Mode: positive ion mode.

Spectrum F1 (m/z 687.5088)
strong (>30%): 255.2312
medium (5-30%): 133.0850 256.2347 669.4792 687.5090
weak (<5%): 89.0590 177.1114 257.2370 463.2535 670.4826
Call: Ion C35H73O12+, likely [M+H]+ of C35H72O12; structure open. Class: Organooxygen compounds. What was isolated is the M+2 isotope of that ion. Retention time: 412 s.

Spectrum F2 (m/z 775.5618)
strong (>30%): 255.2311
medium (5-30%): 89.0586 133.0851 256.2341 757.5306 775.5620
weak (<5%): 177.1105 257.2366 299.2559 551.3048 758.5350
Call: Ion formula probably C39H81O14+. What was isolated is the M+2 isotope of that ion. Retention time: 412 s.

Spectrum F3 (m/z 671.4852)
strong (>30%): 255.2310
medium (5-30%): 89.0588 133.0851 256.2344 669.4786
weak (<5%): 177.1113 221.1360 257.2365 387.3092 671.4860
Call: Ion formula probably C36H72KO8+. Retention time: 413 s.
Structure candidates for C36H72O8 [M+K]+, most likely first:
- 17% CCCCCCCCCCCCCC(=O)OCCOCCOCCOCCOCCOCCOCCCCCCCCCC (in silico)
- 83% none of these
Assigned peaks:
- 255.2310 = C16H31O2+

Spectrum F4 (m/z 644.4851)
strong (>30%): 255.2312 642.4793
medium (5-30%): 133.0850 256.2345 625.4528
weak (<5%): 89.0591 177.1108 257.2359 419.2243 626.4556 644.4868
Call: Ion formula probably C34H71KNO7+. Another ion of the same compound would help confirm this. Retention time: 414 s.
Assigned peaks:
- 255.2312 = C16H31O2+

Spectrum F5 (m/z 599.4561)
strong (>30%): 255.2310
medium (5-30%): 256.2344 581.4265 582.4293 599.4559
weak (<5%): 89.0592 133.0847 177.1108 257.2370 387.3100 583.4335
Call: Ion formula probably C31H65O10+. What was isolated is the M+2 isotope of that ion. Retention time: 415 s.

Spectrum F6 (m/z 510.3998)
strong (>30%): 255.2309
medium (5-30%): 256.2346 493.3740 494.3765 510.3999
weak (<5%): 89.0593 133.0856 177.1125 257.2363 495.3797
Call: [M+NH4]+ of C26H52O8; a weak lead is CCCCCCCCCCCCCC(=O)OCCOCCOCCOCCOCCOCCO or something close to it. Class: Fatty Acyls. Retention time: 418 s.
Structure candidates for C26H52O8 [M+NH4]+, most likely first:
- 60% CCCCCCCCCCCCCC(=O)OCCOCCOCCOCCOCCOCCO
- 40% none of these
Assigned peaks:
- 510.3999 = C26H56NO8+ precursor
- 493.3740 = C26H53O8+ (loss of NH3)
- 255.2309 = C16H31O2+

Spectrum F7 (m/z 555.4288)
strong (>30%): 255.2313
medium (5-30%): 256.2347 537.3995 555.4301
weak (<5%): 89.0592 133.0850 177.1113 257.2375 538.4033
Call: Ion formula probably C29H61O9+. What was isolated is the M+2 isotope of that ion. Retention time: 418 s.

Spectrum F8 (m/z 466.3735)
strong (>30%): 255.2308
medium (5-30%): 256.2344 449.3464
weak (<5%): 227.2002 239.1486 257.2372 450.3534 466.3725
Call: [M+NH4]+ of C24H48O7; a weak lead is CCCCCCCCCCCCCC(=O)OCCOCCOCCOCCOCCO or something close to it. Retention time: 421 s.
Structure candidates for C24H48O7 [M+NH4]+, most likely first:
- 67% CCCCCCCCCCCCCC(=O)OCCOCCOCCOCCOCCO
- 33% none of these
Assigned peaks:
- 466.3725 = C24H52NO7+ precursor
- 449.3464 = C24H49O7+ (loss of NH3)
- 255.2308 = C16H31O2+

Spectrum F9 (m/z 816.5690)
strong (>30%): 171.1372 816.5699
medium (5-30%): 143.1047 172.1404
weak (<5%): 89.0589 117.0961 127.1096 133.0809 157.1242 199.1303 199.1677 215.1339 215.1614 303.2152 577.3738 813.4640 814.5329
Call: Ion C40H82NO15+, likely [M+NH4]+ of C40H78O15; structure open. Another ion of the same compound would help confirm this. Retention time: 421 s.
Assigned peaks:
- 816.5699 = C40H82NO15+ precursor
- 171.1372 = C10H19O2+

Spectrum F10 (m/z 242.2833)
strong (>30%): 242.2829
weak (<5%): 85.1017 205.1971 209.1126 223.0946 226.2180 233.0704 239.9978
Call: Composition C16H36N+; not identified further. Retention time: 422 s.

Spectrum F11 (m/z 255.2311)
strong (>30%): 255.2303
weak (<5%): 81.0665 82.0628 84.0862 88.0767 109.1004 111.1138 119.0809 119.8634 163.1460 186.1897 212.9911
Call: Ion formula probably C16H31O2+. This scan alone may not settle the call. Retention time: 422 s.

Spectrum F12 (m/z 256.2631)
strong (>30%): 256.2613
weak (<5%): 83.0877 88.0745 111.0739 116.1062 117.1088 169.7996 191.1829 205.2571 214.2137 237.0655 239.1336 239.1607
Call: Composition C16H34NO+; not identified further. This scan alone may not settle the call. Retention time: 422 s.

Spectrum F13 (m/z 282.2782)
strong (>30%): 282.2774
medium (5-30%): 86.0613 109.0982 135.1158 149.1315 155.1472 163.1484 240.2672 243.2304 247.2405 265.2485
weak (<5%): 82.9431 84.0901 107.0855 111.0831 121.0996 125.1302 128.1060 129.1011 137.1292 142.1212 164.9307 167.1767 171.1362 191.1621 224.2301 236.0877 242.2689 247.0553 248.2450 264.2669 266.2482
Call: Composition C18H36NO+; not identified further. Retention time: 432 s.

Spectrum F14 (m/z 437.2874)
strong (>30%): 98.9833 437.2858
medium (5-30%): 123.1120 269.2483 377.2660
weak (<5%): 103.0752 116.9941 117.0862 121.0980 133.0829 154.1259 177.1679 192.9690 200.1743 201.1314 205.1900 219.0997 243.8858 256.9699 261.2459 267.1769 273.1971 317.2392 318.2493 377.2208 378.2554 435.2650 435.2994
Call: Ion formula probably C23H42NaO6+. This scan alone may not settle the call. Retention time: 436 s.
Assigned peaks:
- 437.2858 = C23H42NaO6+ precursor
- 377.2660 = C21H38NaO4+ (loss of C2H4O2)
- 269.2483 = C17H33O2+
- 219.0997 = C11H16NaO3+
- 103.0752 = C5H11O2+

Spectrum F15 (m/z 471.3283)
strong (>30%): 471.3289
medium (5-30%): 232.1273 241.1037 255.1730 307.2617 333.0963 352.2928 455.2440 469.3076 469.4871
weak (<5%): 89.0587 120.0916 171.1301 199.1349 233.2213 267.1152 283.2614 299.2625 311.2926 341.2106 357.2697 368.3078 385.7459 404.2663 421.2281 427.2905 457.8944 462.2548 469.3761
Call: Ion formula probably C24H48NaO7+. Another ion of the same compound would help confirm this. Retention time: 436 s.

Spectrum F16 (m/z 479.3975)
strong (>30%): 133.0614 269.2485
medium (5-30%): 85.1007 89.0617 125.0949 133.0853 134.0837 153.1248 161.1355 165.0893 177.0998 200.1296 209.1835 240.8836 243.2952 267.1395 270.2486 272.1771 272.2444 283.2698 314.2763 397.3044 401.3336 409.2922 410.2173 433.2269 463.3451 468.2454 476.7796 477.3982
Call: Ion formula probably C26H55O7+. This scan alone may not settle the call. Retention time: 437 s.

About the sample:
Sample origin: Homo sapiens
Mass spectrometer: maXis impact HD
Sample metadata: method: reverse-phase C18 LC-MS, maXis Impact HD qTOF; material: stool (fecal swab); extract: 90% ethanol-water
Dataset: American Gut Phase 1 - Metabolomics
MassIVE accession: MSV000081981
